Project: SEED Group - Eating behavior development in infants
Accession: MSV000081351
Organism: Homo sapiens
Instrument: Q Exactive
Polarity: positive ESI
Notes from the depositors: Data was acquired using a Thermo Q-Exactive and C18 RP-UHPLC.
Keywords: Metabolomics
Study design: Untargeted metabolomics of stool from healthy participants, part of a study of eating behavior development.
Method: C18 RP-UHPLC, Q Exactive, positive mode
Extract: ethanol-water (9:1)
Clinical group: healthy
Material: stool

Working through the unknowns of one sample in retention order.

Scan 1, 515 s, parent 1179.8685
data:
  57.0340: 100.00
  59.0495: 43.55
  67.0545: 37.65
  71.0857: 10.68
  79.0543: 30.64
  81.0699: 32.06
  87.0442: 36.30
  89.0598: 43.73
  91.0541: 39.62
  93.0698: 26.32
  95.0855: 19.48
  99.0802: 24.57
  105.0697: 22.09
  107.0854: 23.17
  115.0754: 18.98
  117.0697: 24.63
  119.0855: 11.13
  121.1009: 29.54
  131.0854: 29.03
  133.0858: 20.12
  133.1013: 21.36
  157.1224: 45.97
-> Small ions: 157.1224 C9H17O2+, 131.0854 C10H11+, 121.1009 C9H13+, 119.0855 C9H11+, 117.0697 C9H9+, 115.0754 C6H11O2+, 107.0854 C8H11+, 105.0697 C8H9+, 99.0802 C6H11O+, 95.0855 C7H11+, 93.0698 C7H9+, 91.0541 C7H7+, 89.0598 C4H9O2+, 87.0442 C4H7O2+, 81.0699 C6H9+, 79.0543 C6H7+, 71.0857 C5H11+, 67.0545 C5H7+, 59.0495 C3H7O+, 57.0340 C3H5O+. Commonly read as 91.0541 (benzyl or tropylium), 89.0598 (polyethylene glycol unit), though other structures fit.

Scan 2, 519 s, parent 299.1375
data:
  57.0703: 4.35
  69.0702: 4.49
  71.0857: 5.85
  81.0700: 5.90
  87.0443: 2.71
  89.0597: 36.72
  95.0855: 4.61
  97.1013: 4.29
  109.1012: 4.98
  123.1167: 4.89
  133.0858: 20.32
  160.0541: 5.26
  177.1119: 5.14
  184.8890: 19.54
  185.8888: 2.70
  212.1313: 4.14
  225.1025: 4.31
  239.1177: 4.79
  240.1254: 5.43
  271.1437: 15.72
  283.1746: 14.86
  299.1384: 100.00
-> Best ion formula, uncertain: C17H19N2O3+. Estimated probability 0.82.
Annotated peaks: 57.0703 C4H9+; 69.0702 C5H9+; 71.0857 C5H11+; 81.0700 C6H9+; 87.0443 C4H7O2+; 95.0855 C7H11+; 97.1013 C7H13+; 109.1012 C8H13+; 123.1167 C9H15+; 212.1313 C14H16N2+•; 225.1025 C14H13N2O+; 239.1177 C15H15N2O+; 240.1254 C15H16N2O+•; 271.1437 C16H19N2O2+; 299.1384 C17H19N2O3+ precursor

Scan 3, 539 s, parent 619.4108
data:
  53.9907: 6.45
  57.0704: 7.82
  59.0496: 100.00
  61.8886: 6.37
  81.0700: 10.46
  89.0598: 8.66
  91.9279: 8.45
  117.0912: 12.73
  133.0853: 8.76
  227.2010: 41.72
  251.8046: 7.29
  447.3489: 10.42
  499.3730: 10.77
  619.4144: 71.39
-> Small ions: 117.0912 C6H13O2+, 89.0598 C4H9O2+, 81.0700 C6H9+, 59.0496 C3H7O+, 57.0704 C4H9+.
